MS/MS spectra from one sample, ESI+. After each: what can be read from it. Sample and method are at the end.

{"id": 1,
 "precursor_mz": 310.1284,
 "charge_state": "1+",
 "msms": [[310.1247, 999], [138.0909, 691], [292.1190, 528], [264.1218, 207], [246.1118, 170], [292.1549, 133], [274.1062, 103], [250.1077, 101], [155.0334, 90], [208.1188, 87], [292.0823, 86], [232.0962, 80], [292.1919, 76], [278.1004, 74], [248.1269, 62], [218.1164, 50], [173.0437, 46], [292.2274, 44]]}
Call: Precursor loses CH4O to 278.1004, 2 H2O to 274.1062, CH2O2 to 264.1218, CH2O2 + H2O to 246.1118. Fragments with one fitting formula: 173.0437 C7H9O5+, 155.0334 C7H7O4+, 138.0909 C8H12NO+. Retention 214 s.

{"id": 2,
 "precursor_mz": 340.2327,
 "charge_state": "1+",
 "msms": [[87.0437, 999, "C4H7O2+"], [175.0961, 544, "C8H15O4+"], [208.1184, 376], [322.1285, 343], [226.1432, 327, "C12H20NO3+"], [308.2065, 311, "C14H30NO6+ (CH4O lost)"], [250.1285, 250], [131.0699, 174, "C6H11O3+"], [280.1408, 146], [294.1331, 142], [322.1641, 136], [322.2013, 130], [276.1230, 111], [304.1179, 94], [308.1125, 94], [280.1169, 89], [322.2442, 85], [263.1481, 77, "C12H23O6+ (C3H11NO lost)"]]}
Call: Best ion formula, uncertain: C15H34NO7+. A better scan would help confirm this. Retention 217 s.

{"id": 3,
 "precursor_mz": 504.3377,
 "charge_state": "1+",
 "msms": [[133.0854, 999, "C6H13O3+"], [89.0592, 835, "C4H9O2+"], [177.1116, 251, "C8H17O4+"], [134.0887, 59], [107.0697, 56, "C4H11O3+"], [87.0437, 56, "C4H7O2+"]]}
Call: Tentatively CCOCCOCCOCCOCCOCCOCCOCCOCCOCCOCCO (C22H46O11, [M+NH4]+). Class: Organooxygen compounds. Retention 220 s.
Ranked candidates for C22H46O11 [M+NH4]+: CCOCCOCCOCCOCCOCCOCCOCCOCCOCCOCCO: 0.64 | OCCOCCOCCOCCOCCCCOCCOCCOCCOCCOCCO: 0.03 | not listed: 0.33

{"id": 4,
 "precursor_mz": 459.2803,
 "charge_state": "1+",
 "msms": [[89.0592, 999, "C4H9O2+"], [133.0854, 834, "C6H13O3+"], [177.1116, 101, "C8H17O4+"], [87.0435, 86, "C4H7O2+"], [107.0696, 84, "C4H11O3+"], [441.1604, 83]]}
Call: Tentatively decaethylene glycol, OCCOCCOCCOCCOCCOCCOCCOCCOCCOCCO (C20H42O11, [M+H]+). Retention 222 s.
Ranked candidates for C20H42O11 [M+H]+: decaethylene glycol, OCCOCCOCCOCCOCCOCCOCCOCCOCCOCCO: 0.70 | not listed: 0.30

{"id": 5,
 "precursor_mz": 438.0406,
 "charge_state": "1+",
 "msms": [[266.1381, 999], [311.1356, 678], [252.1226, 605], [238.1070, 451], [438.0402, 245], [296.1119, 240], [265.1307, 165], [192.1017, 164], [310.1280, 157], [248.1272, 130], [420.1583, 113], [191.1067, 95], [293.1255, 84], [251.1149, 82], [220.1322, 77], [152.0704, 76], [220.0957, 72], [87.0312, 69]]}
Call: Fragments with one fitting formula: 152.0704 C8H10NO2+. Retention 223 s.

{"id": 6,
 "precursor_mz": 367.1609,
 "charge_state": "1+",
 "msms": [[322.1388, 999, "C15H20N3O5+ (CH3NO lost)"], [367.1603, 466, "precursor"], [323.1418, 107]]}
Call: Best ion formula, uncertain: C16H23N4O6+. Retention 224 s.

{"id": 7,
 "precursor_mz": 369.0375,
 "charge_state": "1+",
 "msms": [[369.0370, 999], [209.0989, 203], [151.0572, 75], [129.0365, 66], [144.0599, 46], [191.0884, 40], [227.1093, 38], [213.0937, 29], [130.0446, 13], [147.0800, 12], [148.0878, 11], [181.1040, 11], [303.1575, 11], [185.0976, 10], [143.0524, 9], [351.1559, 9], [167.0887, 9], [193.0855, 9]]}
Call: Formula candidates: C16H18O4PS2+ 0.38. Retention 226 s.

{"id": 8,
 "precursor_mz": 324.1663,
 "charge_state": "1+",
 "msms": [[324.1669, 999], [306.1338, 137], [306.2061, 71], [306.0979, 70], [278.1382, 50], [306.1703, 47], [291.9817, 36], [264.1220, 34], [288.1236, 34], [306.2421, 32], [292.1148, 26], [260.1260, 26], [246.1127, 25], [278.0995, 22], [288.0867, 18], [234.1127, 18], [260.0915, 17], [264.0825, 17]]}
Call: Not annotated. Retention 229 s.

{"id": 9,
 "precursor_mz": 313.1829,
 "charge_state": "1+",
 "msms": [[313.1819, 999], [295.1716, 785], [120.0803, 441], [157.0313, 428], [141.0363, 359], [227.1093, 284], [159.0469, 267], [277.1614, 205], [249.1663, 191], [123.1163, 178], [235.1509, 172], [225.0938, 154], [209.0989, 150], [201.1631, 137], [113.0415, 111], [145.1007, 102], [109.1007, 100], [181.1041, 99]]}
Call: Precursor loses H2O to 295.1716, 2 H2O to 277.1614, CH2O2 + H2O to 249.1663. Fragments with one fitting formula: 123.1163 C9H15+, 109.1007 C8H13+. Retention 231 s.

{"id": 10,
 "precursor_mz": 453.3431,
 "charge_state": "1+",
 "msms": [[453.3419, 999, "precursor"], [435.3315, 877, "C24H43N4O3+ (H2O lost)"], [322.2477, 315, "C18H32N3O2+"], [436.3346, 207], [209.1640, 106, "C12H21N2O+"], [340.2575, 76, "C18H34N3O3+"], [228.1586, 59, "C12H22NO3+"], [323.2514, 51]]}
Call: Tentatively O=C1CCCCCNC(=O)CCCCCNC(=O)CCCCCNC(=O)CCCCCN1 (C24H44N4O4, [M+H]+). Class: Lactams. Retention 236 s.
Ranked candidates for C24H44N4O4 [M+H]+: O=C1CCCCCNC(=O)CCCCCNC(=O)CCCCCNC(=O)CCCCCN1: 0.65 | not listed: 0.35

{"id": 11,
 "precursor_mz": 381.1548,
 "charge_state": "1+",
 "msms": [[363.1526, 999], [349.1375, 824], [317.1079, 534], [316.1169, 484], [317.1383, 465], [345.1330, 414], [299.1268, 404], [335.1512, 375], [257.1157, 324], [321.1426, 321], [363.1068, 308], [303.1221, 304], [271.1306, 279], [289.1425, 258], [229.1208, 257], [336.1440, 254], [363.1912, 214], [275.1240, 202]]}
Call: Precursor loses 2 H2O to 345.1330, CH2O2 + H2O to 317.1383. Retention 238 s.

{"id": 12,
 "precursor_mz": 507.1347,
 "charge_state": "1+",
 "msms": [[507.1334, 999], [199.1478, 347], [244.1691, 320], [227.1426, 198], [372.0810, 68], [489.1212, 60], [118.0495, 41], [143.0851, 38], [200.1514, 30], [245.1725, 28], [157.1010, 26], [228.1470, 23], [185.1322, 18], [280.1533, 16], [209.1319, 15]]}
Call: Formula candidates: C17H29N2NaO12P+ 0.11. Precursor loses H2O to 489.1212. Fragments with one fitting formula: 157.1010 C12H13+, 143.0851 C11H11+, 118.0495 C4H8NO3+. Retention 239 s.

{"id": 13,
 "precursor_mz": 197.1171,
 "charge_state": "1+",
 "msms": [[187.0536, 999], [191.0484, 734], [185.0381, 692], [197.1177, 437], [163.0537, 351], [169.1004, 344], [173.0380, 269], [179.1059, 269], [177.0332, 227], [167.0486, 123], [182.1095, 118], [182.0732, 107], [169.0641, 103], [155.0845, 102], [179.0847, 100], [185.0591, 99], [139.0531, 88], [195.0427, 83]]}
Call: Ion formula C11H17O3+; adduct and structure open. A better scan would help confirm this. Retention 239 s.

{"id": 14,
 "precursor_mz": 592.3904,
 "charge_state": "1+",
 "msms": [[133.0853, 999, "C6H13O3+"], [89.0592, 921, "C4H9O2+"], [177.1114, 261, "C8H17O4+"], [87.0436, 113, "C4H7O2+"], [131.0702, 56, "C6H11O3+"], [107.0696, 55, "C4H11O3+"]]}
Call: Ion C26H58NO13+, likely [M+NH4]+ of C26H54O13; structure open. Class: Organooxygen compounds. Retention 241 s.
Ranked candidates for C26H54O13 [M+NH4]+: CCOCCOCCOCCOCCOCCOCCOCCOCCOCCOCCOCCOCCO: 0.43 | OCCOCCOCCOCCOCCOCCCCOCCOCCOCCOCCOCCOCCO: 0.05 | not listed: 0.52

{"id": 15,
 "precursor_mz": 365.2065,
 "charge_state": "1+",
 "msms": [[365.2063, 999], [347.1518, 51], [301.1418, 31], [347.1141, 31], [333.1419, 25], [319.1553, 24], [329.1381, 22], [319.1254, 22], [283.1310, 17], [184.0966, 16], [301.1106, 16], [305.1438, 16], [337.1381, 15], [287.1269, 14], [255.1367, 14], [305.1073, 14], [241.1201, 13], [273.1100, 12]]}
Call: Best ion formula, uncertain: C19H29N2O5+. This ion alone may not settle the call. Retention 244 s.

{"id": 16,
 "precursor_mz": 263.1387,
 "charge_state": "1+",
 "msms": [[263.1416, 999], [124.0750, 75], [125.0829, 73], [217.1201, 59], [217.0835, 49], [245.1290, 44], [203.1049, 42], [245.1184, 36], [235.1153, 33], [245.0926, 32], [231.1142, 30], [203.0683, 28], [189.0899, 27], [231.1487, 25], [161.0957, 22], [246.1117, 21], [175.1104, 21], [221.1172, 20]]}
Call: Precursor loses NH3 to 246.1117. Fragments with one fitting formula: 124.0750 C7H10NO+. Retention 245 s.

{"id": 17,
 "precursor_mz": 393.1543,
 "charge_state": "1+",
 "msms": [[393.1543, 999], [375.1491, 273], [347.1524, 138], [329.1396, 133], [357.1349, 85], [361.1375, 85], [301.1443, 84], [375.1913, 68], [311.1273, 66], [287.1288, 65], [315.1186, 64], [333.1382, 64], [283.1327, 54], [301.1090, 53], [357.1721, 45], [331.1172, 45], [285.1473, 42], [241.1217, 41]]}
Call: Best ion formula, uncertain: C20H25O8+. This ion alone may not settle the call. Retention 246 s.

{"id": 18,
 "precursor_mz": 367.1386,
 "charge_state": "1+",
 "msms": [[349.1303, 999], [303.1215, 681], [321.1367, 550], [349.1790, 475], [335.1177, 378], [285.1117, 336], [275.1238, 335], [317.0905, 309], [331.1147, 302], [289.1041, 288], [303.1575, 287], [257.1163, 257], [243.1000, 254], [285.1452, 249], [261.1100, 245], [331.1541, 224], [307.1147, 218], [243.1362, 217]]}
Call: Precursor loses CH2O2 + H2O to 303.1215. Retention 246 s.

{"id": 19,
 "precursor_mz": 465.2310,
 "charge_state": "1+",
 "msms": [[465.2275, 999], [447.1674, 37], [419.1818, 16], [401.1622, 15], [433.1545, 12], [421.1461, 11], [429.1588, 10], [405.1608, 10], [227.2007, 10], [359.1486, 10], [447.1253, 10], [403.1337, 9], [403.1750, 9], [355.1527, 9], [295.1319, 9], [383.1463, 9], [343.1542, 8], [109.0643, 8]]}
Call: Ion formula C19H38NaO11+; adduct and structure open. This ion alone may not settle the call. Retention 248 s.

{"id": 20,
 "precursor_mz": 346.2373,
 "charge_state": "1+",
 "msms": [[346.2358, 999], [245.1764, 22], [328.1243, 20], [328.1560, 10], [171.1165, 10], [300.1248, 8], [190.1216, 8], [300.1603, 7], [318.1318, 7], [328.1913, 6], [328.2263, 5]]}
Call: Ion formula C21H32NO3+; adduct and structure open. Retention 250 s.

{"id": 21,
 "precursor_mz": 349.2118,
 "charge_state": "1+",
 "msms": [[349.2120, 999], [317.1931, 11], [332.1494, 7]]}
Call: Ion formula C19H29N2O4+; adduct and structure open. A better scan would help confirm this. Retention 251 s.

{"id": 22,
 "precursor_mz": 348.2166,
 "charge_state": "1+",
 "msms": [[348.2160, 999, "precursor"], [316.1899, 108, "C19H26NO3+ (CH4O lost)"], [317.1932, 28], [317.8939, 17]]}
Call: Best ion formula, uncertain: C20H30NO4+. Retention 253 s.

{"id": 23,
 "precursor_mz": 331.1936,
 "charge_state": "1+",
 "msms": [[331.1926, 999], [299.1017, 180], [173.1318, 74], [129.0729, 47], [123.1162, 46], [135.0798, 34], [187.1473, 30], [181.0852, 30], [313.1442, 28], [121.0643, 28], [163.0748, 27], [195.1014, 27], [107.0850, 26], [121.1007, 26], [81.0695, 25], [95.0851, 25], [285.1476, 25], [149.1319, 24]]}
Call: Fragments with one fitting formula: 173.1318 C13H17+, 149.1319 C11H17+, 123.1162 C9H15+, 121.1007 C9H13+, 121.0643 C8H9O+, 107.0850 C8H11+, 95.0851 C7H11+, 81.0695 C6H9+. Retention 255 s.

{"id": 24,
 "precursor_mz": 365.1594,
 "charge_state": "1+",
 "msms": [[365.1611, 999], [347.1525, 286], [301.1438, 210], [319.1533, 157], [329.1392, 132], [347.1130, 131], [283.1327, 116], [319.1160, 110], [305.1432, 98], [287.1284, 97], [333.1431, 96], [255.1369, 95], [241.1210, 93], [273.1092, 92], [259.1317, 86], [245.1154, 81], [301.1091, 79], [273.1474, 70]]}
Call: Ion formula C19H25O7+; adduct and structure open. A better scan would help confirm this. Retention 256 s.

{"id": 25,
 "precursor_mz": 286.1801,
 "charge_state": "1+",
 "msms": [[286.1792, 999, "precursor"], [96.0803, 197, "C6H10N+"], [203.1056, 20, "C13H15O2+ (C5H9N lost)"], [258.1109, 9]]}
Call: Best ion formula, uncertain: C18H24NO2+. Retention 257 s.

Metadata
Source given for the study: environmental samples
MS platform: LTQ Orbitrap Elite
Material: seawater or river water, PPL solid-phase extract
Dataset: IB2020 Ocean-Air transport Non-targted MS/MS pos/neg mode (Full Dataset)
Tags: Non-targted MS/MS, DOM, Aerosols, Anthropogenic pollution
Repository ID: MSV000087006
